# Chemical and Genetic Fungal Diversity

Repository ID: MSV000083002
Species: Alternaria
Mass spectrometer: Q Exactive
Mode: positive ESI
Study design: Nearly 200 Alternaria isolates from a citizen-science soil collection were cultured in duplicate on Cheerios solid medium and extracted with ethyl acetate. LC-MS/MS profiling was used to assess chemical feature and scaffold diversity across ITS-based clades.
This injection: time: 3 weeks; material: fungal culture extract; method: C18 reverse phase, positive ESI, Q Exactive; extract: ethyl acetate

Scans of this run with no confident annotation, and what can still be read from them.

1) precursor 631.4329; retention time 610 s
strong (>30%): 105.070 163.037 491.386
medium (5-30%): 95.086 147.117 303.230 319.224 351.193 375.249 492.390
Likely formula C39H60O5 ([M+Na]+, ion C39H60NaO5+).
Peaks: 491.386: C32H52NaO2+; 375.249: C21H36NaO4+; 351.193: C21H28NaO3+; 319.224: C18H32NaO3+; 303.230: C18H32NaO2+; 163.037: C7H8NaO3+; 147.117: C11H15+; 105.070: C8H9+; 95.086: C7H11+

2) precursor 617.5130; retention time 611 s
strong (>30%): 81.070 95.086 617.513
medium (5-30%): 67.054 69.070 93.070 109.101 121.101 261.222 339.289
Best ion formula, uncertain: C39H69O5+.
Peaks: 617.513: precursor; 339.289: C21H39O3+; 261.222: C18H29O+; 121.101: C9H13+; 109.101: C8H13+; 95.086: C7H11+; 93.070: C7H9+; 81.070: C6H9+; 69.070: C5H9+; 67.054: C5H7+

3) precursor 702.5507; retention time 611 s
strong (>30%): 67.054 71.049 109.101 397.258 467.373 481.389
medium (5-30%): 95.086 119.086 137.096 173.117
Likely formula C39H72O9 ([M+NH4]+, ion C39H76NO9+).
Peaks: 481.389: C29H53O5+; 467.373: C28H51O5+; 173.117: C9H17O3+; 137.096: C9H13O+; 119.086: C9H11+; 109.101: C8H13+; 95.086: C7H11+; 71.049: C4H7O+; 67.054: C5H7+

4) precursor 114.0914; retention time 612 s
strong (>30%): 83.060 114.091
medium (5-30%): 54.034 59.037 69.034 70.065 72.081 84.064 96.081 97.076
Composition C6H12NO+; not identified further.

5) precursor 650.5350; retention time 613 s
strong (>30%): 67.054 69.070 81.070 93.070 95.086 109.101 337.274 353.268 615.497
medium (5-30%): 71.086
Best ion formula, uncertain: C39H72NO6+.
Peaks: 615.497: C39H67O5+ (H2O + NH3 lost); 353.268: C21H37O4+; 337.274: C21H37O3+; 109.101: C8H13+; 95.086: C7H11+; 93.070: C7H9+; 81.070: C6H9+; 71.086: C5H11+; 69.070: C5H9+; 67.054: C5H7+

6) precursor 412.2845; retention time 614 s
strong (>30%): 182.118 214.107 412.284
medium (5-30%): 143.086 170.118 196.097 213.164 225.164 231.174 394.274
Composition C26H38NO3+; not identified further.
Peaks: 412.284: precursor; 394.274: C26H36NO2+ (H2O lost); 231.174: C16H23O+; 225.164: C17H21+; 213.164: C16H21+; 196.097: C10H14NO3+; 182.118: C10H16NO2+; 170.118: C9H16NO2+; 143.086: C11H11+

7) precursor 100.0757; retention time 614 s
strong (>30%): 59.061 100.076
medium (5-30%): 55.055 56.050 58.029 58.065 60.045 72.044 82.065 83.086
Composition C5H10NO+; not identified further.
Peaks: 100.076: precursor; 82.065: C5H8N+ (H2O lost); 72.044: C3H6NO+ (C2H4 lost); 60.045: C2H6NO+ (C3H4 lost); 58.065: C3H8N+ (C2H2O lost); 58.029: C2H4NO+ (C3H6 lost); 56.050: C3H6N+ (C2H4O lost); 55.055: C4H7+ (CH3NO lost)

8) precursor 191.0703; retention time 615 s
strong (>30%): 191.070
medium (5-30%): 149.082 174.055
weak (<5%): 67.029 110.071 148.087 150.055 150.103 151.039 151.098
Best ion formula, uncertain: C11H11O3+. This ion alone may not settle the call.

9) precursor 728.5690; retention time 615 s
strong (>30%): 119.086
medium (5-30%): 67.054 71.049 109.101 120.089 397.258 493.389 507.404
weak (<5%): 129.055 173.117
Likely formula C41H74O9 ([M+NH4]+, ion C41H78NO9+). This scan alone may not settle the call.
Peaks: 507.404: C31H55O5+; 493.389: C30H53O5+; 397.258: C22H37O6+; 173.117: C9H17O3+; 129.055: C6H9O3+; 119.086: C9H11+; 109.101: C8H13+; 71.049: C4H7O+; 67.054: C5H7+

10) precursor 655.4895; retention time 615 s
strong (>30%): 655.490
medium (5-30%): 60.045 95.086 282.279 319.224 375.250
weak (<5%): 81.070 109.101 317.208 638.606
Best ion formula, uncertain: C39H68NaO6+.
Peaks: 655.490: precursor; 375.250: C21H36NaO4+; 319.224: C18H32NaO3+; 317.208: C18H30NaO3+; 109.101: C8H13+; 95.086: C7H11+; 81.070: C6H9+

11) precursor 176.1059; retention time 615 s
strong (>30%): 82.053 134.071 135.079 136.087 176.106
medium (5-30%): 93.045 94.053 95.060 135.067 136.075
Low-mass fragments fit 136.087 C7H10N3+, 135.067 C6H7N4+, 134.071 C7H8N3+.

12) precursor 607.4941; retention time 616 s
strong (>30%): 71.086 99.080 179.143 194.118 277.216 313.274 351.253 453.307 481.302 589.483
Composition C37H67O6+; not identified further. Class: Glycerolipids.
Peaks: 589.483: C37H65O5+ (H2O lost); 351.253: C21H35O4+; 313.274: C19H37O3+; 277.216: C18H29O2+; 179.143: C12H19O+; 99.080: C6H11O+; 71.086: C5H11+

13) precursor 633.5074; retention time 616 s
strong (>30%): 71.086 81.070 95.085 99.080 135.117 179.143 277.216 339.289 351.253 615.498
Best ion formula, uncertain: C39H69O6+.
Peaks: 615.498: C39H67O5+ (H2O lost); 351.253: C21H35O4+; 339.289: C21H39O3+; 277.216: C18H29O2+; 179.143: C12H19O+; 135.117: C10H15+; 99.080: C6H11O+; 95.085: C7H11+; 81.070: C6H9+; 71.086: C5H11+

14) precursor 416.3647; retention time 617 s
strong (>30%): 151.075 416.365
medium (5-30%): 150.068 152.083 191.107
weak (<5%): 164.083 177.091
Tentative formulas, best first: C24H51NO2P+ (87% of fragment height).

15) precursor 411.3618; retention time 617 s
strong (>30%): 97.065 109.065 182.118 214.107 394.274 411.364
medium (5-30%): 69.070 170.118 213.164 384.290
Best ion formula, uncertain: C29H47O+. This ion alone may not settle the call. Much of the strong signal is not assigned to this ion.
